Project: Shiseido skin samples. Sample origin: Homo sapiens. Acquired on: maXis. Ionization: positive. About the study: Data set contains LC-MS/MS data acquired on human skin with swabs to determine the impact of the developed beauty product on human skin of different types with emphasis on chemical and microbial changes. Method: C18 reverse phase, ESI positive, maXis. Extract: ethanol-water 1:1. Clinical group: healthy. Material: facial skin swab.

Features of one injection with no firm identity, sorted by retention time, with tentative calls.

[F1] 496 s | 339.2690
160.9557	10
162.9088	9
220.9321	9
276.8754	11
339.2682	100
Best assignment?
Tentative composition C22H36NaO+. This ion alone may not settle the call.

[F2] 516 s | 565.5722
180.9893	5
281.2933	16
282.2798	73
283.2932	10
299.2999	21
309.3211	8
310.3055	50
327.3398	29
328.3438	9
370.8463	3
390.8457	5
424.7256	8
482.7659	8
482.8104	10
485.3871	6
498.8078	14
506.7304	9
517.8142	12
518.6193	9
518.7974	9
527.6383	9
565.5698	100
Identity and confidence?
Tentative composition C36H73N2O2+. A better scan would help confirm this.

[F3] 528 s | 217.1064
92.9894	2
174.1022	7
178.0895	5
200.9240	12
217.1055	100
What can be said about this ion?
Reads as inorganic or metal-containing ion. A better scan would help confirm this.

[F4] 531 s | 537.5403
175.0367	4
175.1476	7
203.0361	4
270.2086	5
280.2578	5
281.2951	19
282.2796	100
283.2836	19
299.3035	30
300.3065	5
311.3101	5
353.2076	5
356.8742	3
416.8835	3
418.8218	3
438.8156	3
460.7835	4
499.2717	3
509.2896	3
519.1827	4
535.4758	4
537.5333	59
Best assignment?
[M+H]+ of C34H68N2O2; a weak lead is N-[2-(hexadecanoylamino)ethyl]hexadecanamide, CCCCCCCCCCCCCCCC(=O)NCCNC(=O)CCCCCCCCCCCCCCC or something close to it. Likely class: Fatty Acyls. A better scan would help confirm this.
Chance of each structure for C34H68N2O2 [M+H]+: N-[2-(hexadecanoylamino)ethyl]hexadecanamide, CCCCCCCCCCCCCCCC(=O)NCCNC(=O)CCCCCCCCCCCCCCC (59%) | other (41%)
Peaks: 175.1476 C13H19+ | 281.2951 C18H37N2+ | 282.2796 C18H36NO+ | 299.3035 C18H39N2O+ | 537.5333 precursor

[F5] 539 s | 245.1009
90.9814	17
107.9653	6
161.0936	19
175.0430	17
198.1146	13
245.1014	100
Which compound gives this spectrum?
Tentative composition C10H14N4NaO2+.

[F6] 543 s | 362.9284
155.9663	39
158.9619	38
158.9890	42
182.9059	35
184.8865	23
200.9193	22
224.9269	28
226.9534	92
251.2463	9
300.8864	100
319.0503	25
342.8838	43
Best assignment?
Reads as inorganic or metal-containing ion. A better scan would help confirm this.

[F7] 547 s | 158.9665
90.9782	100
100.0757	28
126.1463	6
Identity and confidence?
Reads as salt cluster ion (C2H2O4Na3+). A better scan would help confirm this.

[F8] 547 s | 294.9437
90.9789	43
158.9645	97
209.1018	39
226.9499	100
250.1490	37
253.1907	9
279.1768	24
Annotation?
Reads as salt cluster ion (C4O4F6Na3+).

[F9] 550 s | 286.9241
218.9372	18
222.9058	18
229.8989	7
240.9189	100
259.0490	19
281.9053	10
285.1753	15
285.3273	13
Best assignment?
Reads as inorganic or metal-containing ion. A better scan would help confirm this.

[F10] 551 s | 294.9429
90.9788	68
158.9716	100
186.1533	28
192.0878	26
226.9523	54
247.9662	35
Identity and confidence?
Reads as inorganic or metal-containing ion.

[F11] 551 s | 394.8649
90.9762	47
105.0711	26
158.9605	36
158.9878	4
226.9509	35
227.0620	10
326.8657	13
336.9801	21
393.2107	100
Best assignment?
Reads as inorganic or metal-containing ion.

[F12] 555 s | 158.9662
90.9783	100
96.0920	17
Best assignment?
Reads as salt cluster ion (C2H2O4Na3+). A better scan would help confirm this.

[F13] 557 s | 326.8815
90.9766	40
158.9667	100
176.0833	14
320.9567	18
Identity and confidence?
Reads as inorganic or metal-containing ion. A better scan would help confirm this.

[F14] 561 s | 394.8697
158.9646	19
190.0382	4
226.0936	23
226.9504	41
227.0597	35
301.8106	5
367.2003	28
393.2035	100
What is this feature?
Reads as inorganic or metal-containing ion. A better scan would help confirm this.

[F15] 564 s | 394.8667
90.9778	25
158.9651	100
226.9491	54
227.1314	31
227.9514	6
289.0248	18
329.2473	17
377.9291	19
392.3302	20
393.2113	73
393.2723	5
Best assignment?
Reads as inorganic or metal-containing ion.
